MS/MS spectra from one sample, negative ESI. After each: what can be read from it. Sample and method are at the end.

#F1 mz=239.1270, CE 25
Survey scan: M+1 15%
- +++ [40-100%]: 195.1371 [C12H19O2- (loss of CO2)] / 126.9033
- ++ [10-40%]: 239.1270 [precursor] / 154.9731 / 154.0614 [C8H10O3-•]
- + [0-10%]: 223.0268 / 167.1423 [C11H19O- (loss of C2O3)] / 154.9950 / 151.1104 / 89.0227
ID: C13H19O4-; most likely C13H20O4 as [M-H]-. No structure assigned. This scan alone may not settle the call. Elutes at 1.4 min.
Chance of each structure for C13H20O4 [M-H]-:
CC(C)CC(=O)C1=C(O)C(CC(C)C)OC1=O, p=6%
CC(C)(C)C(=O)C1(O)OC(=O)C=C1C(C)(C)C (in silico), p=6%
other, p=88%

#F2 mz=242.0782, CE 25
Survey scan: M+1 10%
- +++ [40-100%]: 242.0780 [precursor]
- ++ [10-40%]: 168.0411 [C4H11NO4P- (loss of C3H6O2)] / 152.9937 [C3H6O5P- (loss of C4H11NO)] / 78.9573
- + [0-10%]: 225.1490 / 211.0788 / 181.1581 / 171.0035 / 130.1293 / 89.0226
ID: Composition C7H17NO6P-; not identified further. This scan alone may not settle the call. Elutes at 1.4 min.

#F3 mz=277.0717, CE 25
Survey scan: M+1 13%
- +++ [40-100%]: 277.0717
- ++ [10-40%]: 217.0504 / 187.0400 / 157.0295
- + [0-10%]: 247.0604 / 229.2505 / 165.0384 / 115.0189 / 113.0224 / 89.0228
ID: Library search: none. Formula: undetermined. Neutral losses: C2H4O2 to 217.0504, C6H10O5 to 115.0189. Elutes at 1.4 min.

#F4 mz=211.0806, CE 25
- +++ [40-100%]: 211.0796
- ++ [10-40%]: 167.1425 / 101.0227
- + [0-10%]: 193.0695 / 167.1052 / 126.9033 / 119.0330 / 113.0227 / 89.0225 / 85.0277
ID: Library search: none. Formula: undetermined. Neutral losses: H2O to 193.0695. Elutes at 1.4 min.

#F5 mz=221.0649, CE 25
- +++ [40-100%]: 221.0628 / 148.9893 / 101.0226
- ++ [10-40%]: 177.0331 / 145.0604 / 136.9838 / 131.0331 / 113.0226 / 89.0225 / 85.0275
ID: Tentative composition C8H13O7-. May be an in-source fragment. The spectrum may be mixed. Elutes at 1.4 min.

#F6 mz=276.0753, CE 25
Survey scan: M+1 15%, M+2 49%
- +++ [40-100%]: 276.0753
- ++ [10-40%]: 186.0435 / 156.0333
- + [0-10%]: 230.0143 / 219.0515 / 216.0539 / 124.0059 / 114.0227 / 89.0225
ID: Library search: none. Tentative formulas, best first: C7H20NO6P2-, score 0.12. Neutral losses: C2H4O2 to 216.0539, C6H10O5 to 114.0227. Elutes at 1.4 min.

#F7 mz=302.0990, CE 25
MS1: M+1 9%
- +++ [40-100%]: 242.0781 [C7H17NO6P- from *[N+](C)(C)CCOP(=O)([O-])OCC(O)CO]
- + [0-10%]: 242.1006 / 242.0496 / 195.9790 / 168.0414 [C4H11NO4P-] / 152.9941
ID: [M+HCOO]- of C8H20NO6P, probably Glycero-3-phosphocholine, C[N+](C)(C)CCOP(=O)([O-])OCC(O)CO. Elutes at 1.4 min.
Chance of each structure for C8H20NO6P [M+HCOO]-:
Glycero-3-phosphocholine, C[N+](C)(C)CCOP(=O)([O-])OCC(O)CO, p=74%
other, p=26%

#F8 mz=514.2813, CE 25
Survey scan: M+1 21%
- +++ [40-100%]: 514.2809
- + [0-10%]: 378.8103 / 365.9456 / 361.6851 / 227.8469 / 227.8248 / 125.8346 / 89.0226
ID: Tentative composition C26H44NO7S-. This scan alone may not settle the call. Elutes at 1.4 min.

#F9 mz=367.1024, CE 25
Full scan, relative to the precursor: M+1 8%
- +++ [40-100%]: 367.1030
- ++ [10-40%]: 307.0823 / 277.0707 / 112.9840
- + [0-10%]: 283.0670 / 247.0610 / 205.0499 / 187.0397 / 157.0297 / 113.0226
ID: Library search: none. Formula: undetermined. Neutral losses: C6H10O5 to 205.0499, C6H12O6 to 187.0397. Elutes at 1.3 min.

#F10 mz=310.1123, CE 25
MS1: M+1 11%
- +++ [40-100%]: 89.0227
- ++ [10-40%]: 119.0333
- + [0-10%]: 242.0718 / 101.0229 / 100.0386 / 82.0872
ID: Tentative composition C11H20NO9-. Much of the strong signal is not assigned to this ion. Elutes at 1.3 min.

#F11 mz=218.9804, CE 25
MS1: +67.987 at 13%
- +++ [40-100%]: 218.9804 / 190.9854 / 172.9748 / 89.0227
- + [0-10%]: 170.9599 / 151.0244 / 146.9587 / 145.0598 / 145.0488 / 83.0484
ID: Likely inorganic or metal-containing ion. Elutes at 1.4 min.

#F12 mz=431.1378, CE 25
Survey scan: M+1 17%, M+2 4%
- +++ [40-100%]: 161.0437 [C6H9O5-] / 89.0227
- ++ [10-40%]: 221.0646 [C8H13O7-] / 179.0542 [C6H11O6-] / 143.0335 [C6H7O4-] / 113.0224 / 101.0227 [C4H5O3-]
- + [0-10%]: 227.1877 / 119.0331 [C4H7O4-] / 97.0276
ID: Tentative composition C15H27O14-. Elutes at 1.4 min.

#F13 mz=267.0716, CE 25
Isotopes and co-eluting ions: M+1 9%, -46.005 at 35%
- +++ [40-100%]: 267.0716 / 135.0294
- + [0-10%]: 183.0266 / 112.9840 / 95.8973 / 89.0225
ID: Tentative composition C10H11N4O5-. Elutes at 1.4 min.

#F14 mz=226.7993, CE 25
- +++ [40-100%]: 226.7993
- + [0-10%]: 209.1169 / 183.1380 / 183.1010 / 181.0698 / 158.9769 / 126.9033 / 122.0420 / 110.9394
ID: Likely inorganic or metal-containing ion. This scan alone may not settle the call. Elutes at 1.4 min.

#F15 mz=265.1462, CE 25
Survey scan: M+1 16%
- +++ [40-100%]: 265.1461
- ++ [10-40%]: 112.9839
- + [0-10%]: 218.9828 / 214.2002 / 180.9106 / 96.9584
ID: Likely inorganic or metal-containing ion. Elutes at 1.4 min.

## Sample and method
Source: Mus musculus
MS platform: Thermo Q Exactive Plus Orbitrap
Material: liver
Time: 16 weeks
Treatment: normal diet
Method: negative mode, reversed phase C18
Genotype: wild type
Run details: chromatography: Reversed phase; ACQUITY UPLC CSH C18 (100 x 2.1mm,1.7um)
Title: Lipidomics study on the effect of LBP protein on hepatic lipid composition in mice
